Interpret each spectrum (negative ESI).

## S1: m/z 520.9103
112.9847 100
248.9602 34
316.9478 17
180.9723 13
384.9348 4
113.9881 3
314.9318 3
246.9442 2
Likely inorganic or metal-containing ion. Energy setting: 28.

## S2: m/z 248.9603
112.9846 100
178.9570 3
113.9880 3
Likely salt cluster ion: C4O4F6Na-. Energy setting: 28.

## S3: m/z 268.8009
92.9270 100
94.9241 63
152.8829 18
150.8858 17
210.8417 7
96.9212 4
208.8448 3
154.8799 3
Likely inorganic or metal-containing ion. Energy setting: 28.

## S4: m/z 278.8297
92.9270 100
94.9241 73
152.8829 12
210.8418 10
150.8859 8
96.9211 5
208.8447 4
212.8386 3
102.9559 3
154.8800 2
Likely inorganic or metal-containing ion. Energy setting: 28.

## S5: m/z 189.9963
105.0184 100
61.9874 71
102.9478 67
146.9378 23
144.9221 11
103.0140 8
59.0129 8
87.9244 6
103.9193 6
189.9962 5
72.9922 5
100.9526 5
Likely inorganic or metal-containing ion. Energy setting: 28.

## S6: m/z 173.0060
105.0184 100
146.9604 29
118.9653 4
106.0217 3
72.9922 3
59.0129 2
Likely salt cluster ion: C4H6O6Na-. Energy setting: 28.

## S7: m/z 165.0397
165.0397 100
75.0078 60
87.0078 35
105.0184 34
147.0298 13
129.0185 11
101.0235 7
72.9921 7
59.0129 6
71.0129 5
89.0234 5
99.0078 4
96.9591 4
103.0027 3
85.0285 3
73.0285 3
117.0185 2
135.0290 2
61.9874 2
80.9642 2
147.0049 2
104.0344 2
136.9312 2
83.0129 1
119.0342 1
Best ion formula, uncertain: C5H9O6-. The call may need more than this one scan. Energy setting: 28.
Annotated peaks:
165.0397: precursor
147.0298: C5H7O5- (loss of H2O)
129.0185: C5H5O4- (loss of 2 H2O)
105.0184: C3H5O4- (loss of C2H4O2)
103.0027: C3H3O4- (loss of C2H6O2)
101.0235: C4H5O3- (loss of CH2O2 + H2O)
99.0078: C4H3O3- (loss of CH6O3)
89.0234: C3H5O3- (loss of C2H4O3)
87.0078: C3H3O3- (loss of C2H6O3)
85.0285: C4H5O2- (loss of CH4O4)
75.0078: C2H3O3- (loss of C3H6O3)
73.0285: C3H5O2- (loss of C2H4O4)
72.9921: C2HO3- (loss of C3H8O3)
71.0129: C3H3O2- (loss of C2H6O4)
59.0129: C2H3O2- (loss of C3H6O4)

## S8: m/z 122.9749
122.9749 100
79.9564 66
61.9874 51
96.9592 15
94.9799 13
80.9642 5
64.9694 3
Likely inorganic or metal-containing ion. Energy setting: 28.

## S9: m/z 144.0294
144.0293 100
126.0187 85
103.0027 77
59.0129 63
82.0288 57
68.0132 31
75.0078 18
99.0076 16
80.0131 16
Precursor loses H2O to 126.0187, CH3NO to 99.0076, CH2O2 + H2O to 80.0131. No confident formula. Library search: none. Energy setting: 28.

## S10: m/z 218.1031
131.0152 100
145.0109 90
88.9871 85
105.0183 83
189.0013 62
Composition C9H16NO5-; not identified further. Energy setting: 28.

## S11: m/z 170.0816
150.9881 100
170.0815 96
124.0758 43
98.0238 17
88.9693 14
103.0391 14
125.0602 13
Precursor loses CH3NO to 125.0602, CH2O2 to 124.0758. No confident formula. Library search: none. Energy setting: 28.

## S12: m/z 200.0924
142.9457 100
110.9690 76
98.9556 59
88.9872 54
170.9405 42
Best ion formula, uncertain: C9H14NO4-. Much of the strong signal is not assigned to this ion. Energy setting: 28.

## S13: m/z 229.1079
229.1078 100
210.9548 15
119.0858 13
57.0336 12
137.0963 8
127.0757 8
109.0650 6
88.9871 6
Ion C11H17O5-, likely [M-H]- of C11H18O5; structure open. Energy setting: 28.
Annotated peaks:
229.1078: precursor
137.0963: C9H13O- (loss of C2H4O4)
127.0757: C7H11O2- (loss of C4H6O3)
119.0858: C9H11- (loss of C2H6O5)
109.0650: C7H9O- (loss of C4H8O4)
88.9871: C2HO4- (loss of C9H16O)
57.0336: C3H5O- (loss of C8H12O4)

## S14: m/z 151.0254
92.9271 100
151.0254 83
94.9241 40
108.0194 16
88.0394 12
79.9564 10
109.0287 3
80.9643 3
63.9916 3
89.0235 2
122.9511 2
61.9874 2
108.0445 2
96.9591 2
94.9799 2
Likely inorganic or metal-containing ion. Energy setting: 28.

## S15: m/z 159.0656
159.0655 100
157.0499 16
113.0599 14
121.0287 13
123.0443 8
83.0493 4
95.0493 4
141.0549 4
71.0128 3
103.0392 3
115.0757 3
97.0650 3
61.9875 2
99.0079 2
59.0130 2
Best ion formula, uncertain: C7H11O4-. The call may need more than this one scan. Energy setting: 28.
Annotated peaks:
159.0655: precursor
141.0549: C7H9O3- (loss of H2O)
123.0443: C7H7O2- (loss of 2 H2O)
115.0757: C6H11O2- (loss of CO2)
113.0599: C6H9O2- (loss of CH2O2)
103.0392: C4H7O3- (loss of C3H4O)
99.0079: C4H3O3- (loss of C3H8O)
97.0650: C6H9O- (loss of CH2O3)
95.0493: C6H7O- (loss of CH2O2 + H2O)
83.0493: C5H7O- (loss of C2H4O3)
71.0128: C3H3O2- (loss of C4H8O2)
59.0130: C2H3O2- (loss of C5H8O2)

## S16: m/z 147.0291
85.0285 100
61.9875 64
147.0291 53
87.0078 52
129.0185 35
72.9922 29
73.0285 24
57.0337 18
Precursor loses H2O to 129.0185, C2H4O2 to 87.0078, C2H2O3 to 73.0285. No confident formula. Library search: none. Energy setting: 28.
